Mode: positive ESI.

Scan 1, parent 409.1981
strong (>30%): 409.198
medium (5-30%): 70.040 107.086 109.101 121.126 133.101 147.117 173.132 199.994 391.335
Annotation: Best ion formula, uncertain: C23H30NaO5+. This scan alone may not settle the call. It comes off at 395 s.

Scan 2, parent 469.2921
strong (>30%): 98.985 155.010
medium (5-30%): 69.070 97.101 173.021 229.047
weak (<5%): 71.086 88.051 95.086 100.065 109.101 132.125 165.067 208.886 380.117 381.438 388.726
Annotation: Probably LPG O-16:1, C22H45O8P, as [M+H]+. It comes off at 397 s.

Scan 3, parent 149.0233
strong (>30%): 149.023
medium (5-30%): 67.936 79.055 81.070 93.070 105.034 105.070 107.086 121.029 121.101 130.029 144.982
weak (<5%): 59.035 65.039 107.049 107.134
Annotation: Best ion formula, uncertain: C8H5O3+. It comes off at 398 s.

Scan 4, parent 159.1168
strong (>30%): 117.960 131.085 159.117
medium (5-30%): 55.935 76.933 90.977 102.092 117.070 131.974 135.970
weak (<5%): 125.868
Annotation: Composition C12H15+; not identified further. This scan alone may not settle the call. It comes off at 400 s.

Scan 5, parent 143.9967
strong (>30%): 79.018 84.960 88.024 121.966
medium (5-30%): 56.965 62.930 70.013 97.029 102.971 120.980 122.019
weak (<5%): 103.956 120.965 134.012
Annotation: Small ions: 97.029 C5H5O2+, 79.018 C5H3O+. It comes off at 400 s.

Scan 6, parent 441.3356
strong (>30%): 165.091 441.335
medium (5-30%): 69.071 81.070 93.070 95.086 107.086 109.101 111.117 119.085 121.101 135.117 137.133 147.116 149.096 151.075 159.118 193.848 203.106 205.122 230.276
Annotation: Fragments: 165.091 C10H13O2+, 81.070 C6H9+. Tentatively 13'-hydroxy-alpha-tocotrienol, CC(=CCCC(C)=CCCC(C)=CCCC1(C)CCc2c(C)c(O)c(C)c(C)c2O1)CO or a related isomer (C29H44O3, [M+H]+). Likely class: Prenol lipids. It comes off at 401 s.
Ranked candidates for C29H44O3 [M+H]+: 13'-hydroxy-alpha-tocotrienol, CC(=CCCC(C)=CCCC(C)=CCCC1(C)CCc2c(C)c(O)c(C)c(C)c2O1)CO (34%); Vatiquinone, CC(C)=CCCC(C)=CCCC(C)=CCCC(C)(O)CCC1=C(C)C(=O)C(C)=C(C)C1=O (6%); none of these (60%)

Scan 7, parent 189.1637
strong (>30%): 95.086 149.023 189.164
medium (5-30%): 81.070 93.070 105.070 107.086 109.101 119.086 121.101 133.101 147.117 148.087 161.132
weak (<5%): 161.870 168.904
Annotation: Peaks explained: 107.086 C8H11+, 95.086 C7H11+. Composition C14H21+; not identified further. It comes off at 403 s.

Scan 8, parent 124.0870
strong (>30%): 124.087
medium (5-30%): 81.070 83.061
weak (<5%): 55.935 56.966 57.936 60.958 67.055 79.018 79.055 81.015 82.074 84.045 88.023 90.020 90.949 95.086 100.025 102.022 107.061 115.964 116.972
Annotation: Composition C6H10N3+; not identified further. This scan alone may not settle the call. It comes off at 405 s.

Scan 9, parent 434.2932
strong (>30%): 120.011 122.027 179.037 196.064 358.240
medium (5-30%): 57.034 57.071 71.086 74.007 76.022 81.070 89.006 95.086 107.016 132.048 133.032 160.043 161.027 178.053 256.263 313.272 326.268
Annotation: Fragments: 358.240 C19H36NO3S+, 196.064 C6H14NO4S+, 179.037 C6H11O4S+, 120.011 C3H6NO2S+. Tentatively CCCCCCCCCCCCCCCC(=O)NC(CSCC(O)CO)C(=O)O or a related isomer (C22H43NO5S, [M+H]+). Likely class: Carboxylic acids and derivatives. It comes off at 406 s.
Ranked candidates for C22H43NO5S [M+H]+: CCCCCCCCCCCCCCCC(=O)NC(CSCC(O)CO)C(=O)O (51%); CCCCCCCCCCCCCCCC(=O)NC(CSC(CO)CO)C(=O)O (9%); none of these (40%)

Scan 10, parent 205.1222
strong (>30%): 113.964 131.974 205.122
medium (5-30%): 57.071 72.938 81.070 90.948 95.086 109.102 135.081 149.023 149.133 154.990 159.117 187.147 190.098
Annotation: Reads as inorganic or metal-containing ion. It comes off at 407 s.

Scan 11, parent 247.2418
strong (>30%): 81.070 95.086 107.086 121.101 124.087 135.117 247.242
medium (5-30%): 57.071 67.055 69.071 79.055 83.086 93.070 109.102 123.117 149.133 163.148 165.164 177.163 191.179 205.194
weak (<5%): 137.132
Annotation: Main product ions: 135.117 C10H15+, 121.101 C9H13+, 95.086 C7H11+, 81.070 C6H9+. Composition C18H31+; not identified further. It comes off at 411 s.

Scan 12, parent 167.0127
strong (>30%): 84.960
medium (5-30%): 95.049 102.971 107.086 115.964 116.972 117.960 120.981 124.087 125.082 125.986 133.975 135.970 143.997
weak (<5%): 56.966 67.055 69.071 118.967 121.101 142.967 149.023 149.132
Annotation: Reads as inorganic or metal-containing ion. It comes off at 414 s.

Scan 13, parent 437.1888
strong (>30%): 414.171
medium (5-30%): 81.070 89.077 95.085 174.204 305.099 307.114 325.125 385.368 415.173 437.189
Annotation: Small ions: 95.085 C7H11+, 81.070 C6H9+. It comes off at 416 s.

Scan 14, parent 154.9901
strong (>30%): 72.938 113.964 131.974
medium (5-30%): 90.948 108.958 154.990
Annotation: Reads as inorganic or metal-containing ion. It comes off at 418 s.

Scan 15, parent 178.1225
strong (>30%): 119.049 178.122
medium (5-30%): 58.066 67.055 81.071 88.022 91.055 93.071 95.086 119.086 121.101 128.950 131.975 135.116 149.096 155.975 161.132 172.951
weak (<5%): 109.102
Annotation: Ion C11H16NO+, likely [M]+ of C11H16NO; structure open. It comes off at 422 s.
Ranked candidates for C11H16NO [M]+: (2-formylphenyl)methyl-trimethylazanium, C[N+](C)(C)Cc1ccccc1C=O (35%); trimethyl(phenacyl)azanium, C[N+](C)(C)CC(=O)c1ccccc1 (14%); (3-formylphenyl)methyl-trimethylazanium, C[N+](C)(C)Cc1cccc(C=O)c1 (12%); (4-formylphenyl)methyl-trimethylazanium, C[N+](C)(C)Cc1ccc(C=O)cc1 (10%); none of these (29%)

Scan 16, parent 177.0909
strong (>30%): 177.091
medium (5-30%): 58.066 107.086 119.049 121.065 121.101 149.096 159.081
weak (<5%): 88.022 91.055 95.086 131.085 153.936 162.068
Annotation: Main product ions: 149.096 C10H13O+, 121.065 C8H9O+, 119.049 C8H7O+. Ion C11H13O2+, likely [M+H]+ of C11H12O2; structure open. It comes off at 424 s.

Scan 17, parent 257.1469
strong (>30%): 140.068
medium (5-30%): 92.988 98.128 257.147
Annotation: Best ion formula, uncertain: C10H22N2NaO4+. It comes off at 426 s.

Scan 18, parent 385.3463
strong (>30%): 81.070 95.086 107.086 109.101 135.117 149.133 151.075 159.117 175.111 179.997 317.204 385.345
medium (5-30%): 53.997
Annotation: Best ion formula, uncertain: C27H45O+. It comes off at 426 s.
Ranked candidates: Cholestane-3,5,6-triol, CC(C)CCCC(C)C1CCC2C3CC(O)C4(O)CC(O)CCC4(C)C3CCC12C as [M+H-2H2O]+ (22%); 4-nitrobenzylamine, CC(C)C(=O)CCC(C)C1CCC2C3CCC4=CCCCC4(C)C3CCC12C as [M+H]+ (5%); 20S-Hydroxycholesterol, CC(C)CCCC(C)(O)C1CCC2C3CC=C4CC(O)CCC4(C)C3CCC21C as [M+H-H2O]+ (4%); none of these (69%)

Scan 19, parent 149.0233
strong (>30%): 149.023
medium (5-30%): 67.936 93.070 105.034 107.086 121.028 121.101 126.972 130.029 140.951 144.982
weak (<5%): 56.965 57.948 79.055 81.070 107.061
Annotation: Fragments: 121.028 C7H5O2+, 105.034 C7H5O+. Best ion formula, uncertain: C8H5O3+. It comes off at 430 s.

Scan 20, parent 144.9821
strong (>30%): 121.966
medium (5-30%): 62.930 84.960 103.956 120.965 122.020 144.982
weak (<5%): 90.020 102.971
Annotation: Reads as iron adduct ion (FeC3H7NO2+). It comes off at 431 s.

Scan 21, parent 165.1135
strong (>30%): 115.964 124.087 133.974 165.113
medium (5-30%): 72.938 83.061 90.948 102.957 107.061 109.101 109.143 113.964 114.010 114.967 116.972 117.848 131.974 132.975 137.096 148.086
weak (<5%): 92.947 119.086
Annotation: Assigned ions: 148.086 C8H10N3+, 124.087 C6H10N3+, 107.061 C6H7N2+. Best ion formula, uncertain: C8H13N4+. Much of the strong signal is not assigned to this ion. It comes off at 439 s.

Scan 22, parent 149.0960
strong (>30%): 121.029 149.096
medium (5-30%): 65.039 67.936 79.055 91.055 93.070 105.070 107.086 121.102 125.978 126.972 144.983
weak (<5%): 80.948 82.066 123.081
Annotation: Composition C10H13O+; not identified further. It comes off at 439 s.

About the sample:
Organism or sample type: Rattus norvegicus
MS platform: Q Exactive
Strain: Sprague Dawley
Method: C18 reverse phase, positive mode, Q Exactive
Material: feces
Latitude and longitude as deposited: 42.06 N, 87.67 W
Treatment: prebiotic diet (GOS and polydextrose)
Extract: methanol-water methanol-water (1:1)
Time: time point 2
Title: ONR Primary - Stool and Plasma
